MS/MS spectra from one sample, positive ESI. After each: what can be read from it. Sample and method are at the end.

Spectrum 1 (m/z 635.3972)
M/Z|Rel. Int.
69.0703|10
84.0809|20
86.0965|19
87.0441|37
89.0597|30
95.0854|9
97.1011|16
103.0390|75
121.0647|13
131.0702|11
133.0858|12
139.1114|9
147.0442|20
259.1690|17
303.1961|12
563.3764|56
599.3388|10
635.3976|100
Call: Low-mass fragments fit 131.0702 C6H11O3+, 103.0390 C4H7O3+, 97.1011 C7H13+, 95.0854 C7H11+, 89.0597 C4H9O2+, 87.0441 C4H7O2+, 86.0965 C5H12N+, 84.0809 C5H10N+, 69.0703 C5H9+. Retention time: 5.2 min.

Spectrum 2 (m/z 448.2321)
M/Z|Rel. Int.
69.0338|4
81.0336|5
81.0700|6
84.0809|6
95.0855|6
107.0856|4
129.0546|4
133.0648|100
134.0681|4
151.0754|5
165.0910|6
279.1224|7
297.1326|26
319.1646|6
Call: C24H34NO7+; most likely C24H30O7 as [M+NH4]+. No structure assigned. Retention time: 5.2 min.
Peak assignments: 69.0338: C4H5O+; 81.0336: C5H5O+; 81.0700: C6H9+; 95.0855: C7H11+; 107.0856: C8H11+; 129.0546: C6H9O3+; 133.0648: C9H9O+; 151.0754: C9H11O2+; 165.0910: C10H13O2+; 279.1224: C15H19O5+; 297.1326: C15H21O6+

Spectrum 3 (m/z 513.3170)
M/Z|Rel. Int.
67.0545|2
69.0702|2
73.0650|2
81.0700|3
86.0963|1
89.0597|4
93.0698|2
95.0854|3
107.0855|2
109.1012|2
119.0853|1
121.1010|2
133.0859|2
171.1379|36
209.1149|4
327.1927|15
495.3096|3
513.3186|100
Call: Best ion formula, uncertain: C29H46NaO6+. Retention time: 5.2 min.
Chance of each structure for C29H46O6 [M+Na]+: C=C(C)C(CC(O)C(C)(O)C1CCC2C3=CC(=O)C4CC(O)C(O)CC4(C)C3CCC21C)C(C)O 19%; something else 81%
Peak assignments: 67.0545: C5H7+; 69.0702: C5H9+; 73.0650: C4H9O+; 81.0700: C6H9+; 93.0698: C7H9+; 95.0854: C7H11+; 107.0855: C8H11+; 109.1012: C8H13+; 119.0853: C9H11+; 121.1010: C9H13+; 171.1379: C10H19O2+; 209.1149: C10H18NaO3+; 327.1927: C19H28NaO3+; 495.3096: C29H44NaO5+; 513.3186: precursor

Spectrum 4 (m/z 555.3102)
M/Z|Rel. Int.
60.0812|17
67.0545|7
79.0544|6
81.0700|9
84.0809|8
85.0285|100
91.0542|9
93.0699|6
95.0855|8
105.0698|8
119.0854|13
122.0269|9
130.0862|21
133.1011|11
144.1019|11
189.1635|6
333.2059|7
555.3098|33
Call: Low-mass fragments fit 144.1019 C7H14NO2+, 133.1011 C10H13+, 130.0862 C6H12NO2+, 119.0854 C9H11+, 105.0698 C8H9+, 95.0855 C7H11+, 93.0699 C7H9+, 91.0542 C7H7+, 85.0285 C4H5O2+, 84.0809 C5H10N+, 81.0700 C6H9+, 79.0544 C6H7+, 67.0545 C5H7+, 60.0812 C3H10N+. Tentative formulas, best first: C28H47N2O7S+ (100% of fragment height). Retention time: 5.2 min.

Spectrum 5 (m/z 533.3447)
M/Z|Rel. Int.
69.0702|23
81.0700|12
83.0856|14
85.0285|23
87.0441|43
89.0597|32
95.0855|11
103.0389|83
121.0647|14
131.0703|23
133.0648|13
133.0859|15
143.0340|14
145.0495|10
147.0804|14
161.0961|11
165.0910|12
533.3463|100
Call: Best ion formula, uncertain: C29H50NaO7+. Another ion of the same compound would help confirm this. Retention time: 5.3 min.
Peak assignments: 69.0702: C5H9+; 81.0700: C6H9+; 83.0856: C6H11+; 85.0285: C4H5O2+; 87.0441: C4H7O2+; 95.0855: C7H11+; 103.0389: C4H7O3+; 121.0647: C8H9O+; 131.0703: C6H11O3+; 133.0648: C9H9O+; 143.0340: C6H7O4+; 145.0495: C6H9O4+; 147.0804: C10H11O+; 161.0961: C11H13O+; 165.0910: C10H13O2+; 533.3463: precursor

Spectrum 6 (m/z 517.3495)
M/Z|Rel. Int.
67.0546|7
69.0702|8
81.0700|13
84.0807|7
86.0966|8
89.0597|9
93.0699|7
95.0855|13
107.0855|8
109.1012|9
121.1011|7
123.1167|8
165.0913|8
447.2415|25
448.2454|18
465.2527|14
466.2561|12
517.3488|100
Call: Low-mass fragments fit 123.1167 C9H15+, 121.1011 C9H13+, 109.1012 C8H13+, 107.0855 C8H11+, 95.0855 C7H11+, 93.0699 C7H9+, 89.0597 C4H9O2+, 86.0966 C5H12N+, 84.0807 C5H10N+, 81.0700 C6H9+, 69.0702 C5H9+, 67.0546 C5H7+. Retention time: 5.3 min.

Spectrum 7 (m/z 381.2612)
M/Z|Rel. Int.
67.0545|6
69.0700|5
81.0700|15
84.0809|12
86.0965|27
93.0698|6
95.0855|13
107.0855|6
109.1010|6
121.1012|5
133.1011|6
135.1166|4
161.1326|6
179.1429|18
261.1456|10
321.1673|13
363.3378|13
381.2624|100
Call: Low-mass fragments fit 161.1326 C12H17+, 135.1166 C10H15+, 133.1011 C10H13+, 121.1012 C9H13+, 109.1010 C8H13+, 107.0855 C8H11+, 95.0855 C7H11+, 93.0698 C7H9+, 86.0965 C5H12N+, 84.0809 C5H10N+, 81.0700 C6H9+, 69.0700 C5H9+, 67.0545 C5H7+. Retention time: 5.3 min.

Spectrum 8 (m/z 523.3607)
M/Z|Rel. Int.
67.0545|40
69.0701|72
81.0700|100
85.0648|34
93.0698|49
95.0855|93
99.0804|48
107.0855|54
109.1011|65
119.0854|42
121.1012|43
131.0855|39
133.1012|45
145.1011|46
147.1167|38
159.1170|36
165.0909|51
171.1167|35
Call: Low-mass fragments fit 171.1167 C13H15+, 159.1170 C12H15+, 147.1167 C11H15+, 145.1011 C11H13+, 133.1012 C10H13+, 131.0855 C10H11+, 121.1012 C9H13+, 119.0854 C9H11+, 109.1011 C8H13+, 107.0855 C8H11+, 95.0855 C7H11+, 93.0698 C7H9+, 85.0648 C5H9O+, 81.0700 C6H9+, 69.0701 C5H9+, 67.0545 C5H7+. Retention time: 5.3 min.

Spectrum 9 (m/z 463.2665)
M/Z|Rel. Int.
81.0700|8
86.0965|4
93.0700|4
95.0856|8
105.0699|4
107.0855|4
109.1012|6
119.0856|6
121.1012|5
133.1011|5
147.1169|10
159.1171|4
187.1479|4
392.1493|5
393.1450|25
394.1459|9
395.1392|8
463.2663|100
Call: Low-mass fragments fit 159.1171 C12H15+, 147.1169 C11H15+, 133.1011 C10H13+, 121.1012 C9H13+, 119.0856 C9H11+, 109.1012 C8H13+, 107.0855 C8H11+, 105.0699 C8H9+, 95.0856 C7H11+, 93.0700 C7H9+, 86.0965 C5H12N+, 81.0700 C6H9+. Retention time: 5.3 min.

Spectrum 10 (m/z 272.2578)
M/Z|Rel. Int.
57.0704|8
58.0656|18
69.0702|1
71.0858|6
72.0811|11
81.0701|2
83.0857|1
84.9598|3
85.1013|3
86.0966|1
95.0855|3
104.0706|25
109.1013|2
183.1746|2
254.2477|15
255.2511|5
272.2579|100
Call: [M+H]+ of C16H33NO2; probably 2-(Dodecyldimethylammonio)acetate, CCCCCCCCCCCC[N+](C)(C)CC(=O)[O-] or a near isomer. Retention time: 5.3 min.
Chance of each structure for C16H33NO2 [M+H]+: 2-(Dodecyldimethylammonio)acetate, CCCCCCCCCCCC[N+](C)(C)CC(=O)[O-] 76%; something else 24%
Peak assignments: 57.0704: C4H9+; 58.0656: C3H8N+; 69.0702: C5H9+; 71.0858: C5H11+; 72.0811: C4H10N+; 81.0701: C6H9+; 83.0857: C6H11+; 85.1013: C6H13+; 86.0966: C5H12N+; 95.0855: C7H11+; 104.0706: C4H10NO2+; 109.1013: C8H13+; 183.1746: C12H23O+; 254.2477: C16H32NO+; 272.2579: precursor

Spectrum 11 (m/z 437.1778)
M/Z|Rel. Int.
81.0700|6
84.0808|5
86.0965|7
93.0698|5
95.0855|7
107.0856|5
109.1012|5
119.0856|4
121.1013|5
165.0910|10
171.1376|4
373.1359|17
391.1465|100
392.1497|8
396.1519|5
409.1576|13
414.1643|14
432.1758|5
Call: Low-mass fragments fit 109.1012 C8H13+, 107.0856 C8H11+, 95.0855 C7H11+, 86.0965 C5H12N+, 84.0808 C5H10N+, 81.0700 C6H9+. Retention time: 5.3 min.

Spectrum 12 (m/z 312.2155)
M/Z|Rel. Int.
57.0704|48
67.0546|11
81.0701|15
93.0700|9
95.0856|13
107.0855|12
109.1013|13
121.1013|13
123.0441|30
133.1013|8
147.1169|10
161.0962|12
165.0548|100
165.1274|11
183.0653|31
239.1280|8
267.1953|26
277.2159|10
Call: Best ion formula, uncertain: C15H31NNaO4+. Another ion of the same compound would help confirm this. Retention time: 5.3 min.
Peak assignments: 57.0704: C4H9+; 67.0546: C5H7+; 81.0701: C6H9+; 93.0700: C7H9+; 95.0856: C7H11+; 107.0855: C8H11+; 109.1013: C8H13+; 121.1013: C9H13+; 123.0441: C7H7O2+; 133.1013: C10H13+; 147.1169: C11H15+; 161.0962: C11H13O+; 165.1274: C11H17O+

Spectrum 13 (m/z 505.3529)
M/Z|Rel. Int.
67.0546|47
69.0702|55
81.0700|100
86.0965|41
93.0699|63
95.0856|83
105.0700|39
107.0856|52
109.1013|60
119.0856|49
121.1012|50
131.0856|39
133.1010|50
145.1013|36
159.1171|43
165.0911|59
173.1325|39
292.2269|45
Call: Low-mass fragments fit 173.1325 C13H17+, 159.1171 C12H15+, 145.1013 C11H13+, 133.1010 C10H13+, 131.0856 C10H11+, 121.1012 C9H13+, 119.0856 C9H11+, 109.1013 C8H13+, 107.0856 C8H11+, 105.0700 C8H9+, 95.0856 C7H11+, 93.0699 C7H9+, 86.0965 C5H12N+, 81.0700 C6H9+, 69.0702 C5H9+, 67.0546 C5H7+. Retention time: 5.3 min.

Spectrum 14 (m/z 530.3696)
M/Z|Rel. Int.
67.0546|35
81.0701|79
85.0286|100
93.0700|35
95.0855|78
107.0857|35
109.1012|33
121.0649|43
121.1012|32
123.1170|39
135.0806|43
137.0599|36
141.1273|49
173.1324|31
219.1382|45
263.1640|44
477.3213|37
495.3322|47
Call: Mass differences fit H2O + NH3 to 495.3322. Low-mass fragments fit 173.1324 C13H17+, 141.1273 C9H17O+, 135.0806 C9H11O+, 123.1170 C9H15+, 121.1012 C9H13+, 121.0649 C8H9O+, 109.1012 C8H13+, 107.0857 C8H11+, 95.0855 C7H11+, 93.0700 C7H9+, 85.0286 C4H5O2+, 81.0701 C6H9+, 67.0546 C5H7+. Tentative formulas, best first: C28H52NO8+ (100% of fragment height). Retention time: 5.3 min.

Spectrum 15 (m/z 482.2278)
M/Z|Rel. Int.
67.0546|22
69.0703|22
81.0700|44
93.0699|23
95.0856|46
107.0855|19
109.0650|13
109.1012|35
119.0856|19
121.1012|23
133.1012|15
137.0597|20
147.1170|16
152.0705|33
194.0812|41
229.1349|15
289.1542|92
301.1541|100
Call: C26H32N3O6+; most likely C26H31N3O6 as [M+H]+. No structure assigned. A better scan would help confirm this. Retention time: 5.3 min.
Peak assignments: 67.0546: C5H7+; 69.0703: C5H9+; 81.0700: C6H9+; 93.0699: C7H9+; 95.0856: C7H11+; 107.0855: C8H11+; 109.0650: C7H9O+; 109.1012: C8H13+; 119.0856: C9H11+; 121.1012: C9H13+; 133.1012: C10H13+; 137.0597: C8H9O2+; 147.1170: C11H15+; 152.0705: C8H10NO2+; 194.0812: C10H12NO3+; 289.1542: C16H21N2O3+; 301.1541: C17H21N2O3+

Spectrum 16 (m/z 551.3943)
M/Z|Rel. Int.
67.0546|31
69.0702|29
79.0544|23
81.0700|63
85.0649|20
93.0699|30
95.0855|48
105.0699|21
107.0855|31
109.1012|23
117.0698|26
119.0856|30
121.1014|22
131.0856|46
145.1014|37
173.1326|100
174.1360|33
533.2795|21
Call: Low-mass fragments fit 173.1326 C13H17+, 145.1014 C11H13+, 131.0856 C10H11+, 121.1014 C9H13+, 119.0856 C9H11+, 117.0698 C9H9+, 109.1012 C8H13+, 107.0855 C8H11+, 105.0699 C8H9+, 95.0855 C7H11+, 93.0699 C7H9+, 85.0649 C5H9O+, 81.0700 C6H9+, 79.0544 C6H7+, 69.0702 C5H9+, 67.0546 C5H7+. Retention time: 5.4 min.

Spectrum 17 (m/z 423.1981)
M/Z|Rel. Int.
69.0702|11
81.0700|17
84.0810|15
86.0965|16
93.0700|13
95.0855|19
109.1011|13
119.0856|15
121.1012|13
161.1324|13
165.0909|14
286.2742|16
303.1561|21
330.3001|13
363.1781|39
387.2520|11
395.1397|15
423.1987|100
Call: Mass differences fit C2H4O2 to 363.1781. Low-mass fragments fit 161.1324 C12H17+, 121.1012 C9H13+, 119.0856 C9H11+, 109.1011 C8H13+, 95.0855 C7H11+, 93.0700 C7H9+, 86.0965 C5H12N+, 84.0810 C5H10N+, 81.0700 C6H9+, 69.0702 C5H9+. Tentative formulas, best first: C17H31N2O10+ (81% of fragment height). Retention time: 5.4 min.

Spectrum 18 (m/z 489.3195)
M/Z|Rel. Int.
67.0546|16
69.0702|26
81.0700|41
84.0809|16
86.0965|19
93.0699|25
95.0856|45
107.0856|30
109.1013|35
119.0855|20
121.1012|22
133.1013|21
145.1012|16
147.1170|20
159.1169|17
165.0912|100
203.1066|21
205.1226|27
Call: Low-mass fragments fit 159.1169 C12H15+, 147.1170 C11H15+, 145.1012 C11H13+, 133.1013 C10H13+, 121.1012 C9H13+, 119.0855 C9H11+, 109.1013 C8H13+, 107.0856 C8H11+, 95.0856 C7H11+, 93.0699 C7H9+, 86.0965 C5H12N+, 84.0809 C5H10N+, 81.0700 C6H9+, 69.0702 C5H9+, 67.0546 C5H7+. Retention time: 5.4 min.

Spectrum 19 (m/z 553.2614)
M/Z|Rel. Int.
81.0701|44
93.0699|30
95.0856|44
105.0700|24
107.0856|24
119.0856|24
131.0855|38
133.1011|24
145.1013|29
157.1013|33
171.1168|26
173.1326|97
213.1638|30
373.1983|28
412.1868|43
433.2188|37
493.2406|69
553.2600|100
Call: Mass differences fit C2H4O2 to 493.2406, C6H12O6 to 373.1983. Low-mass fragments fit 173.1326 C13H17+, 171.1168 C13H15+, 157.1013 C12H13+, 145.1013 C11H13+, 133.1011 C10H13+, 131.0855 C10H11+, 119.0856 C9H11+, 107.0856 C8H11+, 105.0700 C8H9+, 95.0856 C7H11+, 93.0699 C7H9+, 81.0701 C6H9+. Retention time: 5.4 min.

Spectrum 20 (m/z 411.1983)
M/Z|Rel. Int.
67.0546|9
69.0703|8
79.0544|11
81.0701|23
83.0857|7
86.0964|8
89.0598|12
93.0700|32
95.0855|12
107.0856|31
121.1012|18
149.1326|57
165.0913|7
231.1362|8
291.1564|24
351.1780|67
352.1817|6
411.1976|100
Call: Mass differences fit C2H4O2 to 351.1780, C6H12O6 to 231.1362. Low-mass fragments fit 149.1326 C11H17+, 121.1012 C9H13+, 107.0856 C8H11+, 95.0855 C7H11+, 93.0700 C7H9+, 89.0598 C4H9O2+, 86.0964 C5H12N+, 83.0857 C6H11+, 81.0701 C6H9+, 79.0544 C6H7+, 69.0703 C5H9+, 67.0546 C5H7+. Retention time: 5.4 min.

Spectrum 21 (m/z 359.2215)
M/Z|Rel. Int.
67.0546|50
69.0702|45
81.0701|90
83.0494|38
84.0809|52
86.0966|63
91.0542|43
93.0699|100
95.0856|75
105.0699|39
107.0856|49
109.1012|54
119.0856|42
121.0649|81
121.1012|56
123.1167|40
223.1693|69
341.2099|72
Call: Mass differences fit H2O to 341.2099. Low-mass fragments fit 123.1167 C9H15+, 121.1012 C9H13+, 121.0649 C8H9O+, 119.0856 C9H11+, 109.1012 C8H13+, 107.0856 C8H11+, 105.0699 C8H9+, 95.0856 C7H11+, 93.0699 C7H9+, 91.0542 C7H7+, 86.0966 C5H12N+, 84.0809 C5H10N+, 83.0494 C5H7O+, 81.0701 C6H9+, 69.0702 C5H9+, 67.0546 C5H7+. Retention time: 5.4 min.

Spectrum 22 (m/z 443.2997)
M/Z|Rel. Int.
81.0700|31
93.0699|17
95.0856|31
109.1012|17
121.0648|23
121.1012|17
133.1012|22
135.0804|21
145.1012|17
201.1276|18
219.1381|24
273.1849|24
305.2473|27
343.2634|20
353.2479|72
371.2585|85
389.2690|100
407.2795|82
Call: Best ion formula, uncertain: C24H43O7+. A better scan would help confirm this. Retention time: 5.4 min.
Chance of each structure for C24H42O7 [M+H]+: Ascorbyl stearate, CCCCCCCCCCCCCCCCCC(=O)OCC(O)C1OC(=O)C(O)=C1O 19%; something else 81%
Peak assignments: 81.0700: C6H9+; 93.0699: C7H9+; 95.0856: C7H11+; 109.1012: C8H13+; 121.0648: C8H9O+; 121.1012: C9H13+; 133.1012: C10H13+; 135.0804: C9H11O+; 145.1012: C11H13+; 201.1276: C14H17O+; 219.1381: C14H19O2+; 305.2473: C20H33O2+; 343.2634: C23H35O2+; 353.2479: C24H33O2+; 371.2585: C24H35O3+; 389.2690: C24H37O4+; 407.2795: C24H39O5+

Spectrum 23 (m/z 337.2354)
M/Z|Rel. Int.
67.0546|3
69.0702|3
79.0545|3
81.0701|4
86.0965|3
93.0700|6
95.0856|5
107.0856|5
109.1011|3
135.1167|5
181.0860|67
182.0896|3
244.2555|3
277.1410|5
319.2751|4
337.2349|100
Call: Best ion formula, uncertain: C18H34NaO4+. A better scan would help confirm this. Retention time: 5.4 min.

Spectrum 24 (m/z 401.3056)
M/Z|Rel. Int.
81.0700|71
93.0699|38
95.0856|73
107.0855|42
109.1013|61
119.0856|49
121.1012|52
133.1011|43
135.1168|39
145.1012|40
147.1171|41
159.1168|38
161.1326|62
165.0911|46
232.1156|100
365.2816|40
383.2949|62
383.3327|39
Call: Mass differences fit H2O to 383.2949. Low-mass fragments fit 161.1326 C12H17+, 159.1168 C12H15+, 147.1171 C11H15+, 145.1012 C11H13+, 135.1168 C10H15+, 133.1011 C10H13+, 121.1012 C9H13+, 119.0856 C9H11+, 109.1013 C8H13+, 107.0855 C8H11+, 95.0856 C7H11+, 93.0699 C7H9+, 81.0700 C6H9+. Retention time: 5.4 min.

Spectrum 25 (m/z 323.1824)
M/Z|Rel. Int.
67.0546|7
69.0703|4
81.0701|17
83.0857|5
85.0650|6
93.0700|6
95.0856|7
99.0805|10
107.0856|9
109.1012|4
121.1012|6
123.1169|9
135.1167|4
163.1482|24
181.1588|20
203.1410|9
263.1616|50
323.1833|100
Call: C16H28NaO5+; most likely C16H28O5 as [M+Na]+. No structure assigned. Retention time: 5.4 min.
Peak assignments: 67.0546: C5H7+; 69.0703: C5H9+; 81.0701: C6H9+; 83.0857: C6H11+; 85.0650: C5H9O+; 93.0700: C7H9+; 95.0856: C7H11+; 99.0805: C6H11O+; 107.0856: C8H11+; 109.1012: C8H13+; 121.1012: C9H13+; 123.1169: C9H15+; 135.1167: C10H15+; 163.1482: C12H19+; 181.1588: C12H21O+; 203.1410: C12H20NaO+; 263.1616: C14H24NaO3+; 323.1833: precursor

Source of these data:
Organism: Homo sapiens
Acquired on: Q Exactive
Study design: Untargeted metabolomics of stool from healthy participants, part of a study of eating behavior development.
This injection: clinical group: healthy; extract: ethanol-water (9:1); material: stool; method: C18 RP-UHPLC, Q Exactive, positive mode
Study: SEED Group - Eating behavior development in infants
Keywords: Metabolomics
